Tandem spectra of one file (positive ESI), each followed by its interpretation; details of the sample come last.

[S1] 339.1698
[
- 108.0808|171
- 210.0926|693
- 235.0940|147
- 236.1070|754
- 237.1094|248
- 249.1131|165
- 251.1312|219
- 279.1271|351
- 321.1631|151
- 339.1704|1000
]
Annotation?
Fragments: 236.1070 C16H14NO+, 210.0926 C14H12NO+, 108.0808 C7H10N+. Likely formula C20H22N2O3 ([M+H]+, ion C20H23N2O3+). Elutes at 2.5 min.

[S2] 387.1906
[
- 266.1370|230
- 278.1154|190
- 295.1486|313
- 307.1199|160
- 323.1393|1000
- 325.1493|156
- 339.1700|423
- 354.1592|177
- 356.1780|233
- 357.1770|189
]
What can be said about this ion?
Peaks explained: 339.1700 C20H23N2O3+, 323.1393 C19H19N2O3+, 266.1370 C14H20NO4+. Tentative composition C21H27N2O5+. Elutes at 2.7 min.

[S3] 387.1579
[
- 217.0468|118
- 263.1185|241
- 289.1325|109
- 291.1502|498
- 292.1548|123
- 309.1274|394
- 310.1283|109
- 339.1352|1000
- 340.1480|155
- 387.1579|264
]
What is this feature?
Ranked ion formulas (unconfirmed): C17H27N2O6S+, score 0.13. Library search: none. Elutes at 2.7 min.

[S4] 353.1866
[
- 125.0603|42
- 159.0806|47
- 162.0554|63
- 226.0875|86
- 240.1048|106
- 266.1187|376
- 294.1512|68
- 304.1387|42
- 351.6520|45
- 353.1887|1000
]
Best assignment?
Fragment formulas: 294.1512 C19H20NO2+, 266.1187 C17H16NO2+, 226.0875 C14H12NO2+, 162.0554 C9H8NO2+. Likely formula C21H24N2O3 ([M+H]+, ion C21H25N2O3+). Elutes at 2.8 min.

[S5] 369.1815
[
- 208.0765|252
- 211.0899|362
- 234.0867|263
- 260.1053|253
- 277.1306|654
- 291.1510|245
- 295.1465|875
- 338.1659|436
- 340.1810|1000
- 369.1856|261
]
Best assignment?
Peaks explained: 295.1465 C18H19N2O2+, 208.0765 C14H10NO+. Likely formula C21H24N2O4 ([M+H]+, ion C21H25N2O4+). Elutes at 2.8 min.

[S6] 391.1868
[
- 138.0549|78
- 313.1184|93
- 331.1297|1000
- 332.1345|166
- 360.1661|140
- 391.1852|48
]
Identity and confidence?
Main product ions: 331.1297 C17H19N2O5+, 313.1184 C17H17N2O4+. Likely formula C20H26N2O6 ([M+H]+, ion C20H27N2O6+). Elutes at 2.9 min.

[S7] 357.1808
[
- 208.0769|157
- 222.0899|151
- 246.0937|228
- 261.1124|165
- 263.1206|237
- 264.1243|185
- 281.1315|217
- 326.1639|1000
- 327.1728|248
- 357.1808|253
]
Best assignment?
Neutral losses: CH2O to 327.1728. Peaks explained: 327.1728 C19H23N2O3+, 264.1243 C14H18NO4+. Tentative composition C20H25N2O4+. Elutes at 2.9 min.
Ranked candidates for C20H24N2O4 [M+H]+: CC=C1CNC2CC3(C(=O)N(OC)c4cc(O)ccc43)C3CC1C2CO3, p=0.37; none of these, p=0.63

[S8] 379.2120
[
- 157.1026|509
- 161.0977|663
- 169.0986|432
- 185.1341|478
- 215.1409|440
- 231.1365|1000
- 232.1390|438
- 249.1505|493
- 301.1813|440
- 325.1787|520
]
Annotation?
Fragments: 325.1787 C21H25O3+, 249.1505 C15H21O3+, 231.1365 C15H19O2+, 157.1026 C12H13+. Likely formula C21H30O6 ([M+H]+, ion C21H31O6+). Elutes at 2.9 min.

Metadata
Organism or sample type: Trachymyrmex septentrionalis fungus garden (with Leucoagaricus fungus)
Instrument: maXis
This injection: health: healthy; extract: dichloromethane-methanol 2:1; latitude and longitude as deposited: 34.68 N, 78.60 W; material: fungus garden; method: UPLC C18 reversed phase, maXis Q-TOF, ESI positive; setting: North Carolina (colony collection site)
Study: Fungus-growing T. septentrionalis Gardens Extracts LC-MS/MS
